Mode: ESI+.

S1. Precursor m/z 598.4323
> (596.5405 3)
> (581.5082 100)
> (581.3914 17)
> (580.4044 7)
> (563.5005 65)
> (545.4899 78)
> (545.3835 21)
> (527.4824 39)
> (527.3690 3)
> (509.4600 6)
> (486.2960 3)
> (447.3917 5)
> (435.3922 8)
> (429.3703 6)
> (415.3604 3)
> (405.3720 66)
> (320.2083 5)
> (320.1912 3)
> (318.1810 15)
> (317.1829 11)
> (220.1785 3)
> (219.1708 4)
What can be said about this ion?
The ion is C33H60NO8+. A better scan would help confirm this. tR 236 s.

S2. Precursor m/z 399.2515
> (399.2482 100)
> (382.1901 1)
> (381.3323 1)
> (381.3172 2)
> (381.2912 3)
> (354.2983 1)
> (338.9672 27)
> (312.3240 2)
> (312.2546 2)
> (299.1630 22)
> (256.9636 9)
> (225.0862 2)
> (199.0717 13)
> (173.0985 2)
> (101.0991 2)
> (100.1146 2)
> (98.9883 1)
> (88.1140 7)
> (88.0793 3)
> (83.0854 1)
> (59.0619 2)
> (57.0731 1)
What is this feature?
Ion formula probably C18H40O7P+. tR 235 s.

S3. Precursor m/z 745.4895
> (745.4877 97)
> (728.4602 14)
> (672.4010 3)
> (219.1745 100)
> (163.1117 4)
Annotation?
Tentatively CC(C)(C)c1cc(Cn2c(=O)n(Cc3cc(C(C)(C)C)c(O)c(C(C)(C)C)c3)c(=O)n(Cc3cc(C(C)(C)C)c(O)c(C(C)(C)C)c3)c2=O)ccc1O (C44H61N3O6, [M+NH4]+). Class: Benzene and substituted derivatives. Estimated probability 0.67. tR 248 s.
Peak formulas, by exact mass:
  745.4877 C44H65N4O6+ precursor
  728.4602 C44H62N3O6+
  219.1745 C15H23O+
  163.1117 C11H15O+
Structure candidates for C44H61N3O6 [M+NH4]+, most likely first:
  0.67 CC(C)(C)c1cc(Cn2c(=O)n(Cc3cc(C(C)(C)C)c(O)c(C(C)(C)C)c3)c(=O)n(Cc3cc(C(C)(C)C)c(O)c(C(C)(C)C)c3)c2=O)ccc1O
  0.33 other

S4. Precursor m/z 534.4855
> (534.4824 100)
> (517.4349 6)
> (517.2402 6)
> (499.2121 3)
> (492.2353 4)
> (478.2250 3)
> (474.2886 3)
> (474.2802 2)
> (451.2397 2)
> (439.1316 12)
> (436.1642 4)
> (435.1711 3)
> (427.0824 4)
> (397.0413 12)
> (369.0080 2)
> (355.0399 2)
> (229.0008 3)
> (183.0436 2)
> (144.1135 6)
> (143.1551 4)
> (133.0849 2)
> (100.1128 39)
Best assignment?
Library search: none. No confident formula. Small ions: 143.1551 C8H19N2+, 100.1128 C6H14N+. tR 235 s.

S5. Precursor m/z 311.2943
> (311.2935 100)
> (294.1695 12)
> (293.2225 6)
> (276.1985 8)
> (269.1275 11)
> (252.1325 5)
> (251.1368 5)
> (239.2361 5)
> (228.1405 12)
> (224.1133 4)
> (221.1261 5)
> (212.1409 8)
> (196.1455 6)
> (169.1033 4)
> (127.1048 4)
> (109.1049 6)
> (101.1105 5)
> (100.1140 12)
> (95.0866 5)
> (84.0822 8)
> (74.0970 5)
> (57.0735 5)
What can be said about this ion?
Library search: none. No confident formula. Small ions: 95.0866 C7H11+, 74.0970 C4H12N+. tR 234 s.

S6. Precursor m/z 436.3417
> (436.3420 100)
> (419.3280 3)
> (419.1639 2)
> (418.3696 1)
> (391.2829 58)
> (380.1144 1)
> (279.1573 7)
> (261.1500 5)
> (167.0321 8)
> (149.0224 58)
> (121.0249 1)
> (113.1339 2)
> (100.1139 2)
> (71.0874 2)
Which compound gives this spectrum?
Ion formula probably C26H46NO4+. This ion alone may not settle the call. Estimated probability 0.56. tR 232 s.
Peak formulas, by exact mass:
  436.3420 C26H46NO4+ precursor
  391.2829 C24H39O4+
  149.0224 C8H5O3+

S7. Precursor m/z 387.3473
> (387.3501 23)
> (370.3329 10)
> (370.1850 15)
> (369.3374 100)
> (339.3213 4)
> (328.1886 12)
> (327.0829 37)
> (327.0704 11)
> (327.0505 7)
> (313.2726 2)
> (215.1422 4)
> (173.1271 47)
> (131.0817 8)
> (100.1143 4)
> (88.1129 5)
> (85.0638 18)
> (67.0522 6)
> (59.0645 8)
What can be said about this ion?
Tentatively the lipid MG 20:0 (C23H46O4, [M+H]+). tR 239 s.

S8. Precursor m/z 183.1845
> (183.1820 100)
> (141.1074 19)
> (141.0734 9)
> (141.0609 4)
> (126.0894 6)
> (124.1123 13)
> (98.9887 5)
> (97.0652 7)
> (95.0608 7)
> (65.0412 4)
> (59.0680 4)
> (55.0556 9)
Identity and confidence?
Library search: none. No confident formula. Precursor loses C3H9N to 124.1123. Small ions: 124.1123 C8H14N+. tR 231 s.

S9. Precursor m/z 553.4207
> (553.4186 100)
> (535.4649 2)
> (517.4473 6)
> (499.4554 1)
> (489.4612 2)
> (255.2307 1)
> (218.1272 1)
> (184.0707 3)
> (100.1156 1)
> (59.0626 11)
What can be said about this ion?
Ion formula probably C31H57N2O6+. This ion alone may not settle the call. tR 228 s.

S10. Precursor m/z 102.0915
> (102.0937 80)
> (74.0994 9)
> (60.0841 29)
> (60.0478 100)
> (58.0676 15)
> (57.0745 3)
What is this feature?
Ion formula probably C5H12NO+. tR 239 s.

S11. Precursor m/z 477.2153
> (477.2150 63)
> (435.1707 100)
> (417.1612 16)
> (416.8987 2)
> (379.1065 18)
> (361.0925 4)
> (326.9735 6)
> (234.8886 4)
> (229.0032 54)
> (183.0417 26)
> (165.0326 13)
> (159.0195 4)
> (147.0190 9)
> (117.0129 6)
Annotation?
Ion formula probably C22H39O7P2+. Estimated probability 0.74. tR 238 s.
Peak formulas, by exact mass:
  477.2150 C22H39O7P2+ precursor
  435.1707 C19H33O7P2+
  417.1612 C19H31O6P2+
  379.1065 C15H25O7P2+
  229.0032 C5H11O6P2+

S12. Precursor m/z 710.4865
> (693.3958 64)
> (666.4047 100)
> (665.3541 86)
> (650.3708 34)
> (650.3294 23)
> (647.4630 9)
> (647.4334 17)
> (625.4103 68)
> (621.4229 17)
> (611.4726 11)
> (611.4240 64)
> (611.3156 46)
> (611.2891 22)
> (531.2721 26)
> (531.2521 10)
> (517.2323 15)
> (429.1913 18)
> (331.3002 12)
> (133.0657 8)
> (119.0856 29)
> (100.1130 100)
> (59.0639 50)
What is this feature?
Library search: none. No confident formula. Small ions: 119.0856 C9H11+, 100.1130 C6H14N+. tR 243 s.

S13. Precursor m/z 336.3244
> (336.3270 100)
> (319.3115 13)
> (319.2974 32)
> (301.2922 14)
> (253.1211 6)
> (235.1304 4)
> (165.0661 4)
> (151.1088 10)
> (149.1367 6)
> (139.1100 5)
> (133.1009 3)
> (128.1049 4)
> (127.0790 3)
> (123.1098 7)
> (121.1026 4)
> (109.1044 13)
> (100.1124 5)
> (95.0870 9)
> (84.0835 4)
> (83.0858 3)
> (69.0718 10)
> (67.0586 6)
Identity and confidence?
The ion is C22H42NO+. A better scan would help confirm this. tR 229 s.

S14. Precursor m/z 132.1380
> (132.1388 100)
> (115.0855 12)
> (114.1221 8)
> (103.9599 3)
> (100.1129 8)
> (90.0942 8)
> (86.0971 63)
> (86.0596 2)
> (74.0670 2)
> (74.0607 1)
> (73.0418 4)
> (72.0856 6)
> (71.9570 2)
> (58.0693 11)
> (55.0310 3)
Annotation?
Ion formula probably C7H18NO+. This spectrum alone may not be enough to confirm it. Estimated probability 0.82. tR 229 s.
Peak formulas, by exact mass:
  132.1388 C7H18NO+ precursor
  100.1129 C6H14N+
  86.0971 C5H12N+

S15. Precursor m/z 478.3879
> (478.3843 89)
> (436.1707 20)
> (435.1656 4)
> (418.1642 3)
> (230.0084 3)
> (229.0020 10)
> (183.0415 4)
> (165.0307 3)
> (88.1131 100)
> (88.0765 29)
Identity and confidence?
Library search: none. No confident formula. Small ions: 88.1131 C5H14N+, 88.0765 C4H10NO+. tR 233 s.

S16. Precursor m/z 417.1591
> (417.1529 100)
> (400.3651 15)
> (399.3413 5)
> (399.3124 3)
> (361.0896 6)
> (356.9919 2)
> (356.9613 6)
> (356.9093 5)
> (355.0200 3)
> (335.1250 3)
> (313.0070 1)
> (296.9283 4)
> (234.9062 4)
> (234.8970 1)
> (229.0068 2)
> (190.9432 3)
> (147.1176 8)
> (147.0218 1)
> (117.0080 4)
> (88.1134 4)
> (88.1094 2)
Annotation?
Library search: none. No confident formula. Small ions: 147.1176 C11H15+, 88.1134 C5H14N+. tR 235 s.

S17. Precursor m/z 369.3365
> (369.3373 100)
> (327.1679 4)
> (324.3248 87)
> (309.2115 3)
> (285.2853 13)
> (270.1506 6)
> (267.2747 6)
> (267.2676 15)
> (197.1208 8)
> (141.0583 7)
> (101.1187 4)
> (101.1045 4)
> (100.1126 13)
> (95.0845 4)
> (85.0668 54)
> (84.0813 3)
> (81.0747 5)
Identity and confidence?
Ion formula probably C23H45O3+. A better scan would help confirm this. tR 239 s.

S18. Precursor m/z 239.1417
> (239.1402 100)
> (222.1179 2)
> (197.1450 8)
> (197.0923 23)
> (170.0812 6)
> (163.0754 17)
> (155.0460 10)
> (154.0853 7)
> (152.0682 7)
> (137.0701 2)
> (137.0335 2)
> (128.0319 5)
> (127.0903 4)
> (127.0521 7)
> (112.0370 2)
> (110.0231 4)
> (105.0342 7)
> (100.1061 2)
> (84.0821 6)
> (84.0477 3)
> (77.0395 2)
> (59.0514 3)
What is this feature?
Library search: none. No confident formula. Small ions: 84.0821 C5H10N+, 77.0395 C6H5+. Often a marker: 84.0821 (lysine or pipecolate immonium); isomers are possible. tR 232 s.

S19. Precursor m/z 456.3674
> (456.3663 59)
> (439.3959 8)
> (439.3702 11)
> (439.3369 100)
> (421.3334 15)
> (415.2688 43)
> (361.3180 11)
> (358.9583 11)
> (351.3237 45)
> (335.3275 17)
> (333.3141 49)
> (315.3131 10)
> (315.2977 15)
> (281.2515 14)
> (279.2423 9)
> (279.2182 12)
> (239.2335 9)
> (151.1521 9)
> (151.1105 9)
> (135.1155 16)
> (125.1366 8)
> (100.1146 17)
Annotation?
The ion is C26H50NO5+. A better scan would help confirm this. tR 240 s.

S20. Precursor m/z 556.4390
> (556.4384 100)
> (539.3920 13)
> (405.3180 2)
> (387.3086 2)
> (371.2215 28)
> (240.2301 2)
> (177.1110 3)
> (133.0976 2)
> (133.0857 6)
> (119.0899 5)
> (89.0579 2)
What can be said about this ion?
Ion formula probably C28H62NO9+. A better scan would help confirm this. tR 230 s.

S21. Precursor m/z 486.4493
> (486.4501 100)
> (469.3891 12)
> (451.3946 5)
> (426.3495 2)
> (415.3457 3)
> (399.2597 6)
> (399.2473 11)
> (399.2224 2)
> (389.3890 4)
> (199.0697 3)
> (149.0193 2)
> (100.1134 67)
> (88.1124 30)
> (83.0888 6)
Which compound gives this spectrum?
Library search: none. Candidate ion formulas, none certain: C29H60NO4+ (score 0.32, explains 35%). Small ions: 100.1134 C6H14N+, 88.1124 C5H14N+. tR 240 s.

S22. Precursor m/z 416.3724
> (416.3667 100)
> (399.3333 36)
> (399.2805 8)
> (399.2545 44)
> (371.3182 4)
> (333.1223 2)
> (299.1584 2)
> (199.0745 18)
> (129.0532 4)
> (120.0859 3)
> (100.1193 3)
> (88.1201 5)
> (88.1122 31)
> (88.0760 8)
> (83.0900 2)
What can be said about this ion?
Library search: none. No confident formula. Small ions: 88.1122 C5H14N+, 88.0760 C4H10NO+. tR 250 s.

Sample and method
Species: Homo sapiens
Clinical group: healthy control
Method: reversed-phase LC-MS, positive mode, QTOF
Treatment: peak exercise
Material: plasma
Data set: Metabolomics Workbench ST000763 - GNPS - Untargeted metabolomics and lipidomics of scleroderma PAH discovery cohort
